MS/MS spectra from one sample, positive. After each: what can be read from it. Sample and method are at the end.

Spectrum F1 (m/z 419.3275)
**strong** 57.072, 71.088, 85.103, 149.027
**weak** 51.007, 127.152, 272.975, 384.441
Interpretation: Ion formula probably C25H43N2O3+. This scan alone may not settle the call. Much of the strong signal is not assigned to this ion. Retention time: 6.6 min.

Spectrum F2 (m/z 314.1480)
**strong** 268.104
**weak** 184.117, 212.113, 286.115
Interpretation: Losses from the precursor: C2H4 to 286.115, C2H6O to 268.104. Formula: undetermined. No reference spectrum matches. Retention time: 6.6 min.

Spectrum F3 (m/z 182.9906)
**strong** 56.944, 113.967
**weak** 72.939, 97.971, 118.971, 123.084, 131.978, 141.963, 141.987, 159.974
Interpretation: Reads as inorganic or metal-containing ion. (p = 0.80). Retention time: 6.7 min.

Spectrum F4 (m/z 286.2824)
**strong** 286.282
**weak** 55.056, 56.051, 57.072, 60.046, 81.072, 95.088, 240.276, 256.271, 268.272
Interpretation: Ion formula probably C18H37O2+. The selected precursor is its M+1 isotope peak. Retention time: 6.7 min.

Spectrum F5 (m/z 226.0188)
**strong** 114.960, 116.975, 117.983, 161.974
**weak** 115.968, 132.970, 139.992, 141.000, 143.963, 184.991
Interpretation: Reads as inorganic or metal-containing ion. (p = 0.80). Retention time: 6.7 min.

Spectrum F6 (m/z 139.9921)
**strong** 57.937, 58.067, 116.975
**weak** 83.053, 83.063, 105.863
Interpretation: Reads as inorganic or metal-containing ion. This scan alone may not settle the call. (p = 0.56). Retention time: 6.7 min.

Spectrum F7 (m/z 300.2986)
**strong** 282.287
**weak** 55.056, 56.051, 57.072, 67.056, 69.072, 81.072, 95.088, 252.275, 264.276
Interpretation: Losses from the precursor: H2O to 282.287, 2 H2O to 264.276. Formula: undetermined. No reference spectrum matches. Retention time: 6.7 min.

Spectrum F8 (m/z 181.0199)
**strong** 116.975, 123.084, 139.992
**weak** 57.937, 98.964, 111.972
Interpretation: Reads as inorganic or metal-containing ion. (p = 0.80). Retention time: 6.7 min.

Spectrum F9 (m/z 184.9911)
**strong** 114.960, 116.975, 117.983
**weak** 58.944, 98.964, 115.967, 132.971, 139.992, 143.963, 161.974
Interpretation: Reads as inorganic or metal-containing ion. (p = 0.80). Retention time: 6.7 min.

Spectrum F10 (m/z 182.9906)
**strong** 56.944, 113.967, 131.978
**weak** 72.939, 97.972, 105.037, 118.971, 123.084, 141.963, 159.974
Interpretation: Reads as inorganic or metal-containing ion. (p = 0.80). Retention time: 6.7 min.

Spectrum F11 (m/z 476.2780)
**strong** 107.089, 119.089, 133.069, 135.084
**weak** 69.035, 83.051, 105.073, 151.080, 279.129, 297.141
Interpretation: Ion formula probably C25H43KNO5+. This ion alone may not settle the call. Much of the strong signal is not assigned to this ion. Retention time: 6.7 min.

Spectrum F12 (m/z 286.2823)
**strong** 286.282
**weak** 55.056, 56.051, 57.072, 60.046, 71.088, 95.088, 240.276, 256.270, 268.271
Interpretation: Ion formula probably C18H37O2+. The selected precursor is its M+1 isotope peak. Retention time: 6.7 min.

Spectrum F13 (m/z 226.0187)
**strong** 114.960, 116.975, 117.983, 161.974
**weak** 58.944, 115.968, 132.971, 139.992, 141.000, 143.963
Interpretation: Reads as inorganic or metal-containing ion. (p = 0.80). Retention time: 6.7 min.

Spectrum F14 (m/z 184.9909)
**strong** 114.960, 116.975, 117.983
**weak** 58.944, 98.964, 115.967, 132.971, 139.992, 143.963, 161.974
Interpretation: Reads as inorganic or metal-containing ion. (p = 0.80). Retention time: 6.7 min.

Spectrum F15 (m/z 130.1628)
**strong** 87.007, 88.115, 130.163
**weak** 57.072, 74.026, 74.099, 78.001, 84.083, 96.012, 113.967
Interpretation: Losses from the precursor: C3H6 to 88.115. Formula: undetermined. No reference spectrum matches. Retention time: 6.8 min.

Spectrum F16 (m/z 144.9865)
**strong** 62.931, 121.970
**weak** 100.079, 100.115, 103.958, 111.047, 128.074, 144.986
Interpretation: Reads as inorganic or metal-containing ion. (p = 0.80). Retention time: 6.8 min.

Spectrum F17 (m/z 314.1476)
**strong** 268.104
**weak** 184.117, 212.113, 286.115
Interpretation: Losses from the precursor: C2H4 to 286.115, C2H6O to 268.104. Formula: undetermined. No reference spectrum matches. Retention time: 6.8 min.

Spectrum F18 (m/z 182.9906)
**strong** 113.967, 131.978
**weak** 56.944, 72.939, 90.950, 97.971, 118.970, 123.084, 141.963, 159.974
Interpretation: Reads as inorganic or metal-containing ion. (p = 0.80). Retention time: 6.8 min.

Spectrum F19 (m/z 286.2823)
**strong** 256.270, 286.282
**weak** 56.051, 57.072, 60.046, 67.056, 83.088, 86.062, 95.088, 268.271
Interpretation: Losses from the precursor: H2O to 268.271, CH2O to 256.270. Formula: undetermined. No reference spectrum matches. Retention time: 6.8 min.

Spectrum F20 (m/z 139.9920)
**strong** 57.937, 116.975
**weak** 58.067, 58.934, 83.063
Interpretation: Reads as inorganic or metal-containing ion. This scan alone may not settle the call. (p = 0.57). Retention time: 6.8 min.

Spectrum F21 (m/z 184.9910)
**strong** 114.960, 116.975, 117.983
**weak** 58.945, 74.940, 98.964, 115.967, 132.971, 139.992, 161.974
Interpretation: Reads as inorganic or metal-containing ion. (p = 0.80). Retention time: 6.8 min.

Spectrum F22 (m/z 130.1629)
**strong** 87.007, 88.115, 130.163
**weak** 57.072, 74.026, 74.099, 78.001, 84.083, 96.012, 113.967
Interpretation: Losses from the precursor: C3H6 to 88.115. Formula: undetermined. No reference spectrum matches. Retention time: 6.8 min.

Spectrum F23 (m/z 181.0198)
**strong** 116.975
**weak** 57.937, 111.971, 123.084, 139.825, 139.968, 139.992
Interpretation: Reads as inorganic or metal-containing ion. (p = 0.80). Retention time: 6.8 min.

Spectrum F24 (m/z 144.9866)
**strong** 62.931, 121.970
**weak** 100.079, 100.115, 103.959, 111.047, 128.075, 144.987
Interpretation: Reads as inorganic or metal-containing ion. (p = 0.80). Retention time: 6.8 min.

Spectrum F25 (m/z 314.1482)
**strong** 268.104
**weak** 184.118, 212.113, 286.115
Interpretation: Losses from the precursor: C2H4 to 286.115, C2H6O to 268.104. Formula: undetermined. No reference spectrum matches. Retention time: 6.8 min.

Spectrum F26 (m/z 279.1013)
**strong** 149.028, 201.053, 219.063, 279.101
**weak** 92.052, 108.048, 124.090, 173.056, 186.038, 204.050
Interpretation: Losses from the precursor: C6H6 to 201.053. Formula: undetermined. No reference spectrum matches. Retention time: 6.9 min.

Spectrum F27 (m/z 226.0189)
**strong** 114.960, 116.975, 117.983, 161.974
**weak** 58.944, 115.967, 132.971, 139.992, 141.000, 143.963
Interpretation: Reads as inorganic or metal-containing ion. (p = 0.80). Retention time: 6.9 min.

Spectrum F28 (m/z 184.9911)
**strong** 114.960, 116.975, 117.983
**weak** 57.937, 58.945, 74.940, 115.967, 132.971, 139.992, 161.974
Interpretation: Reads as inorganic or metal-containing ion. (p = 0.80). Retention time: 6.9 min.

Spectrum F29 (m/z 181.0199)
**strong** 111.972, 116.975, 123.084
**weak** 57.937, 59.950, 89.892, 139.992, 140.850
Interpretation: Reads as inorganic or metal-containing ion. (p = 0.80). Retention time: 6.9 min.

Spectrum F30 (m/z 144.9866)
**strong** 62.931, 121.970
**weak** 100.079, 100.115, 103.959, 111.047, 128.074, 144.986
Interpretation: Reads as inorganic or metal-containing ion. (p = 0.80). Retention time: 6.9 min.

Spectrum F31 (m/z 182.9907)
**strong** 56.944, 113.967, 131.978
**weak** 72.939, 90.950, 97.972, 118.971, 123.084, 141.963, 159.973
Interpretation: Reads as inorganic or metal-containing ion. (p = 0.80). Retention time: 6.9 min.

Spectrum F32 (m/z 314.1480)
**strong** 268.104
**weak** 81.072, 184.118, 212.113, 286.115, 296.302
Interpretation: Losses from the precursor: C2H4 to 286.115, C2H6O to 268.104. Formula: undetermined. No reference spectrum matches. Retention time: 6.9 min.

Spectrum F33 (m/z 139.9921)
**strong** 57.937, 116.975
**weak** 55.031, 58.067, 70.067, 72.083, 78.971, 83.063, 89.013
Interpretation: Reads as inorganic or metal-containing ion. This scan alone may not settle the call. (p = 0.56). Retention time: 6.9 min.

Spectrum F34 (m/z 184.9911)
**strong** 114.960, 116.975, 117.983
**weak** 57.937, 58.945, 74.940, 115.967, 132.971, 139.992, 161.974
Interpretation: Reads as inorganic or metal-containing ion. (p = 0.80). Retention time: 6.9 min.

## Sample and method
Organism or sample type: Mus musculus
MS platform: Q Exactive
Dataset: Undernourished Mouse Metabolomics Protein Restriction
